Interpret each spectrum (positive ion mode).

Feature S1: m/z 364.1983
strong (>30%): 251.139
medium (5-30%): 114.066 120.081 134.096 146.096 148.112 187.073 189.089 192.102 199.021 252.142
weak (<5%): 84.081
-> Low-mass fragments fit 148.112 C10H14N+, 146.096 C10H12N+, 134.096 C9H12N+, 120.081 C8H10N+, 114.066 C4H8N3O+. Elutes at 2.1 min.

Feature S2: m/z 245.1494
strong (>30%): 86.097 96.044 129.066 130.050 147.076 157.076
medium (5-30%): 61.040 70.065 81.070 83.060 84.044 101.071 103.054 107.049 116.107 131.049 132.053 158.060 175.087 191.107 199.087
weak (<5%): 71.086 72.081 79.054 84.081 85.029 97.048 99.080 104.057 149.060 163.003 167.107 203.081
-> Tentatively isocaproylglutamine, CC(C)CCC(=O)NC(CCC(N)=O)C(=O)O (C11H20N2O4, [M+H]+). Likely class: Carboxylic acids and derivatives. (p = 0.61). Elutes at 2.1 min.
Assigned peaks: 70.065: C4H8N+; 72.081: C4H10N+; 79.054: C6H7+; 81.070: C6H9+; 83.060: C4H7N2+; 84.044: C4H6NO+; 85.029: C4H5O2+; 86.097: C5H12N+; 96.044: C5H6NO+; 99.080: C6H11O+; 101.071: C4H9N2O+; 103.054: C8H7+; 107.049: C7H7O+; 116.107: C6H14NO+; 129.066: C5H9N2O2+; 130.050: C5H8NO3+; 131.049: C9H7O+; 147.076: C5H11N2O3+ (C6H10O lost); 157.076: C10H9N2+ (CH12O4 lost); 175.087: C10H11N2O+ (CH10O3 lost)
Ranked candidates for C11H20N2O4 [M+H]+: isocaproylglutamine, CC(C)CCC(=O)NC(CCC(N)=O)C(=O)O 0.61; hexanoylglutamine, CCCCCC(=O)NC(CCC(N)=O)C(=O)O 0.17; not listed 0.22

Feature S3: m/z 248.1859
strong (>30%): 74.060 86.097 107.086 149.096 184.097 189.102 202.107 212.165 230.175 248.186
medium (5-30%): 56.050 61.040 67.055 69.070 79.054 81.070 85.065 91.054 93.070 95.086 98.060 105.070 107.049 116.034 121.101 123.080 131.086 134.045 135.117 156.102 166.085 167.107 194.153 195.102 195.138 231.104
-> Tentative composition C12H26NO4+. (p = 0.63). Elutes at 2.2 min.
Assigned peaks: 56.050: C3H6N+; 67.055: C5H7+; 69.070: C5H9+; 74.060: C3H8NO+; 79.054: C6H7+; 81.070: C6H9+; 85.065: C5H9O+; 86.097: C5H12N+; 91.054: C7H7+; 93.070: C7H9+; 95.086: C7H11+; 98.060: C5H8NO+; 105.070: C8H9+; 107.049: C7H7O+; 107.086: C8H11+; 116.034: C4H6NO3+; 121.101: C9H13+; 123.080: C8H11O+; 131.086: C10H11+; 134.045: C4H8NO4+; 135.117: C10H15+; 149.096: C10H13O+ (C2H13NO3 lost); 167.107: C10H15O2+ (C2H11NO2 lost); 194.153: C12H20NO+ (3 H2O lost); 195.138: C12H19O2+ (2 H2O + NH3 lost); 212.165: C12H22NO2+ (2 H2O lost); 230.175: C12H24NO3+ (H2O lost); 248.186: C12H26NO4+ precursor

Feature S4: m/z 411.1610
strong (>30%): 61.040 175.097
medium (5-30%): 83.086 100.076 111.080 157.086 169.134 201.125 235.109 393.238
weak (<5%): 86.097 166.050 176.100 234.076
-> Ranked ion formulas (unconfirmed): C15H27N2O11+ 0.29. Low-mass fragments fit 169.134 C9H17N2O+, 157.086 C8H13O3+, 111.080 C7H11O+, 100.076 C5H10NO+, 83.086 C6H11+. Elutes at 2.2 min.

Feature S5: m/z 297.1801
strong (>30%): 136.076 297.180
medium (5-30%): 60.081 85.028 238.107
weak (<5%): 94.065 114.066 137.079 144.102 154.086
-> Ranked ion formulas (unconfirmed): C15H25N2O4+ 0.46. Low-mass fragments fit 136.076 C8H10NO+, 85.028 C4H5O2+, 60.081 C3H10N+. Elutes at 2.1 min.

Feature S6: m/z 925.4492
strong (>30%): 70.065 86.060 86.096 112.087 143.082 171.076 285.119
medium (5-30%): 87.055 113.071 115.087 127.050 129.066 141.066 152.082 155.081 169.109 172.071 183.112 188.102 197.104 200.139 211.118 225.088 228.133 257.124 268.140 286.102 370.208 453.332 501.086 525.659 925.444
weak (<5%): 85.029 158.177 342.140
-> Low-mass fragments fit 172.071 C6H10N3O3+, 171.076 C7H11N2O3+, 152.082 C7H10N3O+, 143.082 C6H11N2O2+, 141.066 C6H9N2O2+, 129.066 C5H9N2O2+, 127.050 C5H7N2O2+, 115.087 C5H11N2O+, 113.071 C5H9N2O+, 112.087 C5H10N3+, 87.055 C3H7N2O+, 86.096 C5H12N+, 86.060 C4H8NO+, 70.065 C4H8N+. Elutes at 2.1 min.

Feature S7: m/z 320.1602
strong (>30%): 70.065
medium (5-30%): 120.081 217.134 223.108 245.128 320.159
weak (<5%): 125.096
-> [M+H]+ of C16H21N3O4; probably Pro-Phe-Gly, O=C(O)CNC(=O)C(Cc1ccccc1)NC(=O)C1CCCN1 or a near isomer. Likely class: Polypeptides. (p = 0.78). Elutes at 2.1 min.
Assigned peaks: 70.065: C4H8N+; 120.081: C8H10N+; 217.134: C13H17N2O+; 223.108: C11H15N2O3+ (C5H7NO lost); 245.128: C14H17N2O2+ (C2H5NO2 lost); 320.159: C16H22N3O4+ precursor
Ranked candidates for C16H21N3O4 [M+H]+: Pro-Phe-Gly, O=C(O)CNC(=O)C(Cc1ccccc1)NC(=O)C1CCCN1 0.78; not listed 0.22

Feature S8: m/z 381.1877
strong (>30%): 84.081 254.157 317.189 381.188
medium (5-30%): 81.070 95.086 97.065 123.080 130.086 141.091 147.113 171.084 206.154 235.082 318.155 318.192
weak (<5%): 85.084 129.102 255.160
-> Ranked ion formulas (unconfirmed): C16H33N2O4S2+ 0.16. Low-mass fragments fit 147.113 C6H15N2O2+, 141.091 C8H13O2+, 130.086 C6H12NO2+, 123.080 C8H11O+, 97.065 C6H9O+, 95.086 C7H11+, 84.081 C5H10N+, 81.070 C6H9+. Elutes at 2.1 min.

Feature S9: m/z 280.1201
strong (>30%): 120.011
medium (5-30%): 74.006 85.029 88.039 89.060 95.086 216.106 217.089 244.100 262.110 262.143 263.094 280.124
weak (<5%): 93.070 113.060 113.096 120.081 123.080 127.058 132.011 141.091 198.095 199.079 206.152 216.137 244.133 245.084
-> C11H22NO5S+; most likely C11H21NO5S as [M+H]+. No structure assigned. Likely class: Carboxylic acids and derivatives. (p = 0.89). Elutes at 2.2 min.
Assigned peaks: 74.006: C2H4NS+; 85.029: C4H5O2+; 88.039: C3H6NO2+; 89.060: C4H9O2+; 95.086: C7H11+; 113.096: C7H13O+; 120.011: C3H6NO2S+; 123.080: C8H11O+; 127.058: C7H11S+; 141.091: C8H13O2+; 216.106: C10H18NO2S+ (CH2O2 + H2O lost); 217.089: C10H17O3S+ (CH5NO2 lost); 244.100: C11H18NO3S+ (2 H2O lost); 262.110: C11H20NO4S+ (H2O lost); 263.094: C11H19O5S+ (NH3 lost); 280.124: C11H22NO5S+ precursor
Ranked candidates for C11H21NO5S [M+H]+: CCCCCC(O)C(SCC(N)C(=O)O)C(=O)O (in silico) 0.15; not listed 0.85

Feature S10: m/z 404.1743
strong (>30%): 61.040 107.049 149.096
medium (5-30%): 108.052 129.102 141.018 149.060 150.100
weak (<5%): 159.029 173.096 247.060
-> Low-mass fragments fit 149.096 C10H13O+, 141.018 C6H5O4+, 129.102 C6H13N2O+, 107.049 C7H7O+. Elutes at 2.1 min.

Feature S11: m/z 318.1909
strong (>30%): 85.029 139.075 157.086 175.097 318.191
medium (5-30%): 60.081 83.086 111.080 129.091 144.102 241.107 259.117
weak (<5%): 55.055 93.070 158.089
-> A weak lead: CAR 8:1;O2, C15H27NO6, [M+H]+. (p = 0.53). Elutes at 2.2 min.
Assigned peaks: 60.081: C3H10N+; 83.086: C6H11+; 85.029: C4H5O2+; 93.070: C7H9+; 111.080: C7H11O+; 129.091: C7H13O2+; 139.075: C8H11O2+; 144.102: C7H14NO2+; 157.086: C8H13O3+; 175.097: C8H15O4+; 241.107: C12H17O5+ (C3H11NO lost); 259.117: C12H19O6+ (C3H9N lost); 318.191: C15H28NO6+ precursor

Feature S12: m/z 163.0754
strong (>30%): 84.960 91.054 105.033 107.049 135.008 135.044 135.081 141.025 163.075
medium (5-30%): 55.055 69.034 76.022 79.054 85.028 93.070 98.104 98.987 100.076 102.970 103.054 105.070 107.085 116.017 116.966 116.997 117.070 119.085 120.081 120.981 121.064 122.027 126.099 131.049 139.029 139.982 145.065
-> C10H11O2+; most likely C10H10O2 as [M+H]+. No structure assigned. (p = 0.71). Elutes at 2.1 min.
Assigned peaks: 55.055: C4H7+; 69.034: C4H5O+ (C6H6O lost); 79.054: C6H7+ (C4H4O2 lost); 85.028: C4H5O2+ (C6H6 lost); 91.054: C7H7+ (C3H4O2 lost); 93.070: C7H9+ (C3H2O2 lost); 103.054: C8H7+ (C2H4O2 lost); 105.033: C7H5O+ (C3H6O lost); 105.070: C8H9+ (C2H2O2 lost); 107.049: C7H7O+ (C3H4O lost); 107.085: C8H11+ (C2O2 lost); 117.070: C9H9+ (CH2O2 lost); 119.085: C9H11+ (CO2 lost); 121.064: C8H9O+ (C2H2O lost); 131.049: C9H7O+ (CH4O lost); 135.044: C8H7O2+ (C2H4 lost); 135.081: C9H11O+ (CO lost); 145.065: C10H9O+ (H2O lost); 163.075: C10H11O2+ precursor

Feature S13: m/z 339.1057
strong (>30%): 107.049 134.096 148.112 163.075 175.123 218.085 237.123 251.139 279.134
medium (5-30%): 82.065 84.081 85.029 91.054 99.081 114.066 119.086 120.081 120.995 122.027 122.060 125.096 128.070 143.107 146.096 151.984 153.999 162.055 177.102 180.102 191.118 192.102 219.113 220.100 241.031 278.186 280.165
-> Low-mass fragments fit 148.112 C10H14N+, 146.096 C10H12N+, 143.107 C8H15O2+, 134.096 C9H12N+, 128.070 C6H10NO2+, 125.096 C8H13O+, 122.060 C7H8NO+, 120.081 C8H10N+, 119.086 C9H11+, 114.066 C4H8N3O+, 107.049 C7H7O+, 99.081 C6H11O+, 91.054 C7H7+, 85.029 C4H5O2+, 84.081 C5H10N+, 82.065 C5H8N+. Elutes at 2.2 min.

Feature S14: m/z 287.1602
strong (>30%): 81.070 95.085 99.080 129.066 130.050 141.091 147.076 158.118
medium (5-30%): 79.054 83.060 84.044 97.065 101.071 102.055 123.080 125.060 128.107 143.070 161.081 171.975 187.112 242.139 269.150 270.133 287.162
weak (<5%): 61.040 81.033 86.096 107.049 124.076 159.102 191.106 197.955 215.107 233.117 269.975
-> C13H23N2O5+; most likely C13H22N2O5 as [M+H]+. No structure assigned. Likely class: Carboxylic acids and derivatives. (p = 0.79). Elutes at 2.1 min.
Assigned peaks: 79.054: C6H7+; 81.070: C6H9+; 83.060: C4H7N2+; 84.044: C4H6NO+; 95.085: C7H11+; 97.065: C6H9O+; 99.080: C6H11O+; 101.071: C4H9N2O+; 102.055: C4H8NO2+; 107.049: C7H7O+; 123.080: C8H11O+; 125.060: C7H9O2+; 128.107: C7H14NO+; 129.066: C5H9N2O2+; 130.050: C5H8NO3+; 141.091: C8H13O2+; 143.070: C7H11O3+; 147.076: C5H11N2O3+; 158.118: C8H16NO2+; 161.081: C7H13O4+; 242.139: C12H20NO4+ (CH3NO lost); 269.150: C13H21N2O4+ (H2O lost); 270.133: C13H20NO5+ (NH3 lost); 287.162: C13H23N2O5+ precursor

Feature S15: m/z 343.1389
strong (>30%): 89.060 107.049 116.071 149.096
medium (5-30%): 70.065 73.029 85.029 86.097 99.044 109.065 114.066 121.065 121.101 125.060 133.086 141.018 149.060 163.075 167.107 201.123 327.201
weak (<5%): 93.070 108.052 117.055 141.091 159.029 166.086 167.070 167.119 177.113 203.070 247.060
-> Tentative composition C16H23O8+. Another ion of the same compound would help confirm this. (p = 0.57). Elutes at 2.1 min.
Assigned peaks: 73.029: C3H5O2+; 85.029: C4H5O2+; 89.060: C4H9O2+; 93.070: C7H9+; 99.044: C5H7O2+; 107.049: C7H7O+; 109.065: C7H9O+; 117.055: C5H9O3+; 121.065: C8H9O+; 121.101: C9H13+; 125.060: C7H9O2+; 133.086: C6H13O3+; 141.018: C6H5O4+; 149.060: C9H9O2+; 149.096: C10H13O+; 159.029: C6H7O5+; 163.075: C10H11O2+; 167.070: C9H11O3+; 167.107: C10H15O2+

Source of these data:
Species: Homo sapiens
Acquired on: Q Exactive
Preparation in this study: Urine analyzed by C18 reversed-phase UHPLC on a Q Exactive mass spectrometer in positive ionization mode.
Method: C18 RP-UHPLC positive mode, Q Exactive
Clinical group: healthy
Material: urine
Data set: SEED Grants - - Urine
MassIVE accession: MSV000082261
